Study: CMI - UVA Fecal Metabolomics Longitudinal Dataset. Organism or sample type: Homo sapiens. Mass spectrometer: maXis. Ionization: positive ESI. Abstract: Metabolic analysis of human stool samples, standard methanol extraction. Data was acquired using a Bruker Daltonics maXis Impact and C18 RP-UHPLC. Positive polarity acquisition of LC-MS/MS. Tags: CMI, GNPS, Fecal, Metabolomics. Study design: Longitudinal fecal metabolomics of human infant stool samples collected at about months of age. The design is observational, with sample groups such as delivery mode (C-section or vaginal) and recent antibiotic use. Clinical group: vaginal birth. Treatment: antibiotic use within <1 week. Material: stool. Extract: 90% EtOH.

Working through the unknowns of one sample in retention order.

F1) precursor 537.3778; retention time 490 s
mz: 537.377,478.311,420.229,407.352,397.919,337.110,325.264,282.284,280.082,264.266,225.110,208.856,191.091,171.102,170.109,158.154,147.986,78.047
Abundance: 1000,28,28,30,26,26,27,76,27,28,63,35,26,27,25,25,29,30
Ion formula C29H54NaO7+; adduct and structure open. Another ion of the same compound would help confirm this.

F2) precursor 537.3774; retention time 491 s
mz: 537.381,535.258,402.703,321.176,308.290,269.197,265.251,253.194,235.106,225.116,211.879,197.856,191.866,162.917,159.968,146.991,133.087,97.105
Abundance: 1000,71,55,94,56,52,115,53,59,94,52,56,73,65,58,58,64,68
Ion formula C29H54NaO7+; adduct and structure open. Another ion of the same compound would help confirm this.

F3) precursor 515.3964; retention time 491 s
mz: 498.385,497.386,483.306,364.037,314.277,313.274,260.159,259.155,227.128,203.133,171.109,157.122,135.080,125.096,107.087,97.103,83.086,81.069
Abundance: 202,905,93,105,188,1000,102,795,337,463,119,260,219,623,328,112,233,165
Assigned ions: 497.386 C29H53O6+, 313.274 C19H37O3+, 259.155 C13H23O5+. Best ion formula, uncertain: C29H55O7+.

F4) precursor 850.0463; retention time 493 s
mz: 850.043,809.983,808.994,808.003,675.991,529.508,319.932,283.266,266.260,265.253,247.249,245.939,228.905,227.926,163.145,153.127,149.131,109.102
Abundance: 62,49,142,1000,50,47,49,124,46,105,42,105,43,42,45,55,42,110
Losses from the precursor: C3H6 to 808.003. Low-mass fragments fit 109.102 C8H13+.

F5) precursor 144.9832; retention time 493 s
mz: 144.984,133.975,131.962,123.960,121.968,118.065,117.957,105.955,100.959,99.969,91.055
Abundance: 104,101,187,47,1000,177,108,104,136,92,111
Best ion formula, uncertain: C5H2N2NaS+. A better scan would help confirm this. Much of the strong signal is not assigned to this ion.

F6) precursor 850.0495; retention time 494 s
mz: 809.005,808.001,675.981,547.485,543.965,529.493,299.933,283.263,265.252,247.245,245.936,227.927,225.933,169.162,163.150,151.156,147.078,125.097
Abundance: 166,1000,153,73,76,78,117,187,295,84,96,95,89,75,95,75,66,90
Losses from the precursor: C3H6 to 808.001.

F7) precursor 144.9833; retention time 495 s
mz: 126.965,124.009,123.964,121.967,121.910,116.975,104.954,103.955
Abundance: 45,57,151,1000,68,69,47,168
Likely inorganic or metal-containing ion. Confidence 0.80.

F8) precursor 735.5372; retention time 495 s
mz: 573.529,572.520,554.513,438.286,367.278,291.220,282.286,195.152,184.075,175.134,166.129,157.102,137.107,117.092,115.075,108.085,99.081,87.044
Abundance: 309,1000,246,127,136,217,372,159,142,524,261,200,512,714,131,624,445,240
Low-mass fragments fit 157.102 C12H13+, 87.044 C4H7O2+.

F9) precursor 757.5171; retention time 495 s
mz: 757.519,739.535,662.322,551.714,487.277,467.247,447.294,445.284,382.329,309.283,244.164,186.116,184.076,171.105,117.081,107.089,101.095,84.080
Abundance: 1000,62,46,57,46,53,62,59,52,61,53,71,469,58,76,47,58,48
Fragments: 184.076 C12H10NO+, 101.095 C6H13O+. Best ion formula, uncertain: C40H74N2O9P+. Confidence 0.58.
Chance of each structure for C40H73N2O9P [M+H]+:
- SM(d17:2(4E,8Z)/5-iso PGF2VI), CCCCCCCCC=CCCC=CC(O)C(COP(=O)([O-])OCC[N+](C)(C)C)NC(=O)CC=CCC1C(O)CC(O)C1C=CC(O)CCCCC, p=0.12
- other, p=0.88

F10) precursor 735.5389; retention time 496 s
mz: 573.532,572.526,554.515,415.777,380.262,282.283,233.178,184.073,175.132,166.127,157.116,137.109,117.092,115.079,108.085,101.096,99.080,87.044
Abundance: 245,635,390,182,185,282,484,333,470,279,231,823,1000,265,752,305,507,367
Low-mass fragments fit 137.109 C8H13N2+, 87.044 C4H7O2+.

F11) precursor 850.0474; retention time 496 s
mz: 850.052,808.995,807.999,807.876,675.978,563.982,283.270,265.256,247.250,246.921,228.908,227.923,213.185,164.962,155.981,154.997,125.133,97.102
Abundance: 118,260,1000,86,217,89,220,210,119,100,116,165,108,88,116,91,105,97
Losses from the precursor: C3H6 to 807.999. Low-mass fragments fit 125.133 C9H17+, 97.102 C7H13+.

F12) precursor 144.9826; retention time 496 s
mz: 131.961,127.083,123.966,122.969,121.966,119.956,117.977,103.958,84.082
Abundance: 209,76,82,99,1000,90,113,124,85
Likely inorganic or metal-containing ion. Confidence 0.80.

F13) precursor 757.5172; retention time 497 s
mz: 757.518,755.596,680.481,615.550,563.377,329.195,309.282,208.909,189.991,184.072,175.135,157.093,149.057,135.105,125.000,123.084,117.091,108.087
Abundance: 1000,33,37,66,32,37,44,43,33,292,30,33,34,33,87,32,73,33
Fragments: 615.550 C39H71N2O3+, 309.282 C20H37O2+, 125.000 C2H6O4P+, 117.091 C6H13O2+. Best ion formula, uncertain: C40H74N2O9P+.

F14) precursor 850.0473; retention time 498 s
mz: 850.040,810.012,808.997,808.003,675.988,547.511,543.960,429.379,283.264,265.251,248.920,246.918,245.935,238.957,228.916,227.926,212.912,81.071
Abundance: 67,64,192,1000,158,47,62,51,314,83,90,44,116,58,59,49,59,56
Losses from the precursor: C3H6 to 808.003. Low-mass fragments fit 81.071 C6H9+.

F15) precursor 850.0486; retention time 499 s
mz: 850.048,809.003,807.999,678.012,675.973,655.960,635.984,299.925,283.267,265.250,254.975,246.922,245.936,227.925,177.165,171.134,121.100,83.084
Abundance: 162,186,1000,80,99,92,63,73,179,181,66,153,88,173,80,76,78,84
Losses from the precursor: C3H6 to 807.999.
